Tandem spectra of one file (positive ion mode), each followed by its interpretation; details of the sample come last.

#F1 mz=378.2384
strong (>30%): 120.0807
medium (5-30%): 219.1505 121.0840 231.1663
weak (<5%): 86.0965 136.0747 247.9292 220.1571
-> C20H32N3O4+; most likely C20H31N3O4 as [M+H]+. No structure assigned. Observed at 3.6 min.
Fragment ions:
- m/z 86.0965 C5H12N+
- m/z 120.0807 C8H10N+
- m/z 136.0747 C8H10NO+
Possible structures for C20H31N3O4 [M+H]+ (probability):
- Phe-Val-Ile, CCC(C)C(NC(=O)C(NC(=O)C(N)Cc1ccccc1)C(C)C)C(=O)O: 0.05
- Phe-Leu-Val, CC(C)CC(NC(=O)C(N)Cc1ccccc1)C(=O)NC(C(=O)O)C(C)C: 0.05
- Phe-Ile-Val, CCC(C)C(NC(=O)C(N)Cc1ccccc1)C(=O)NC(C(=O)O)C(C)C: 0.04
- not listed: 0.86

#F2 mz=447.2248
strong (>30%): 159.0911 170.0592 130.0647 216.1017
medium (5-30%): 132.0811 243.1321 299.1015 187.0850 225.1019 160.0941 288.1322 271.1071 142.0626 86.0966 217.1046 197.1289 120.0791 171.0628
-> C22H31N4O6+; most likely C22H30N4O6 as [M+H]+. No structure assigned. Likely class: Polypeptides. Observed at 3.6 min.
Fragment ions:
- m/z 86.0966 C5H12N+
- m/z 130.0647 C9H8N+
- m/z 132.0811 C9H10N+
- m/z 159.0911 C10H11N2+
- m/z 170.0592 C11H8NO+
- m/z 197.1289 C10H17N2O2+
- m/z 216.1017 C13H14NO2+
- m/z 225.1019 C14H13N2O+
- m/z 271.1071 C15H15N2O3+ (C7H16N2O3 lost)
- m/z 299.1015 C16H15N2O4+ (C6H16N2O2 lost)
Possible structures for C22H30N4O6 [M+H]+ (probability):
- CC(C)CC(NC(=O)C(CCC(=O)O)NC(=O)C(N)Cc1c[nH]c2ccccc12)C(=O)O: 0.13
- CCC(C)C(NC(=O)C(CCC(=O)O)NC(=O)C(N)Cc1c[nH]c2ccccc12)C(=O)O: 0.07
- not listed: 0.80

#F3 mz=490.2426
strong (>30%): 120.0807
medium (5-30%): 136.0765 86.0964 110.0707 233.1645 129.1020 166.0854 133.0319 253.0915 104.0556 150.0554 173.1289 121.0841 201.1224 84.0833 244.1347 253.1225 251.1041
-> By mass alone: 129.1020 C6H13N2O+, 120.0807 C8H10N+, 110.0707 C5H8N3+, 86.0964 C5H12N+. Observed at 3.7 min.

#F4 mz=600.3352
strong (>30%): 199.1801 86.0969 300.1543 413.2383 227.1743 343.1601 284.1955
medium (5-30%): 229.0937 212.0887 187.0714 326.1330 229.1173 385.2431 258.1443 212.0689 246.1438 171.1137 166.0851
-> No annotation. Observed at 3.9 min.

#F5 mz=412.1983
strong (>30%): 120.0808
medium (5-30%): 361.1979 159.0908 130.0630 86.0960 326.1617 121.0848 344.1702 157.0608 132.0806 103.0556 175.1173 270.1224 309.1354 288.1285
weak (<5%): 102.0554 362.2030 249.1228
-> By mass alone: 157.0608 C6H9N2O3+, 132.0806 C9H10N+, 120.0808 C8H10N+, 86.0960 C5H12N+. Observed at 3.9 min.

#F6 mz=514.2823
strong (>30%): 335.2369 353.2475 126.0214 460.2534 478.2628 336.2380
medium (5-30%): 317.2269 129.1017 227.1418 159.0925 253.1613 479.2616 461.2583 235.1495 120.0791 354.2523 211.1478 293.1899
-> [M+H]+ of C26H43NO7S; best candidate, uncertain: 7-oxo-taurodeoxycholate, CC(CCC(=O)NCCS(=O)(=O)O)C1CCC2C3C(=O)CC4CC(O)CCC4(C)C3CC(O)C12C. Likely class: Steroids and steroid derivatives. Observed at 4.1 min.
Fragment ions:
- m/z 126.0214 C2H8NO3S+
- m/z 211.1478 C16H19+
- m/z 227.1418 C16H19O+
- m/z 253.1613 C15H25OS+
- m/z 317.2269 C24H29+ (C2H15NO7S lost)
- m/z 335.2369 C24H31O+ (C2H13NO6S lost)
- m/z 353.2475 C24H33O2+ (C2H11NO5S lost)
- m/z 478.2628 C26H40NO5S+ (2 H2O lost)
Possible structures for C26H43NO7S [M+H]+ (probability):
- 7-oxo-taurodeoxycholate, CC(CCC(=O)NCCS(=O)(=O)O)C1CCC2C3C(=O)CC4CC(O)CCC4(C)C3CC(O)C12C: 0.68
- not listed: 0.32

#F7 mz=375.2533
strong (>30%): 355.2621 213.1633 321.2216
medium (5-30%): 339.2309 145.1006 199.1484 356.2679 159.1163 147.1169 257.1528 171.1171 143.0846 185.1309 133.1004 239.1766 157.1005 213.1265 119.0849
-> The ion is C23H35O4+. Observed at 4.5 min.
Fragment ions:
- m/z 119.0849 C9H11+
- m/z 133.1004 C10H13+
- m/z 143.0846 C11H11+
- m/z 145.1006 C11H13+
- m/z 147.1169 C11H15+
- m/z 157.1005 C12H13+
- m/z 159.1163 C12H15+
- m/z 171.1171 C13H15+
- m/z 199.1484 C15H19+ (C8H16O4 lost)
- m/z 213.1265 C15H17O+ (C8H18O3 lost)
- m/z 213.1633 C16H21+ (C7H14O4 lost)
- m/z 257.1528 C17H21O2+ (C6H14O2 lost)
- m/z 321.2216 C23H29O+ (3 H2O lost)
- m/z 339.2309 C23H31O2+ (2 H2O lost)
Possible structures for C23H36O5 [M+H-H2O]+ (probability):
- CC(CC(=O)O)C1CCC2C3C(O)CC4CC(=O)CCC4(C)C3CC(O)C12C: 0.23
- CC(CCC(=O)O)C1CCC2C3C(O)CC4CC(O)CCC4(C)C3CC3OC312: 0.13
- not listed: 0.64

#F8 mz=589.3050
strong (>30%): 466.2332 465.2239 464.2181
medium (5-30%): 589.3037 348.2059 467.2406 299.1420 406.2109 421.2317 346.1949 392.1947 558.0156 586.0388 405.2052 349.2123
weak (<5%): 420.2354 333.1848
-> C33H41N4O6+; most likely C33H40N4O6 as [M+H]+. No structure assigned. Likely class: Tetrapyrroles and derivatives. Observed at 4.7 min.
Fragment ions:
- m/z 299.1420 C22H19O+
- m/z 333.1848 C23H25O2+
- m/z 348.2059 C22H26N3O+
- m/z 405.2052 C26H29O4+ (C7H12N4O2 lost)
- m/z 406.2109 C24H28N3O3+ (C9H13NO3 lost)
- m/z 421.2317 C22H33N2O6+ (C11H8N2 lost)
- m/z 464.2181 C26H30N3O5+ (C7H11NO lost)
- m/z 465.2239 C26H31N3O5+•
- m/z 466.2332 C26H32N3O5+ (C7H9NO lost)
- m/z 467.2406 C26H33N3O5+•
- m/z 589.3037 C33H41N4O6+ (precursor)
Possible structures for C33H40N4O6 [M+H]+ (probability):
- CC=C1C(=CC2=NC(=Cc3[nH]c(CC4NC(=O)C(CC)=C4C)c(C)c3CCC(=O)O)C(CCC(=O)O)=C2C)NC(=O)C1C (in silico): 0.13
- not listed: 0.87

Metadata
Organism or sample type: Mus musculus
Acquired on: impact
Method: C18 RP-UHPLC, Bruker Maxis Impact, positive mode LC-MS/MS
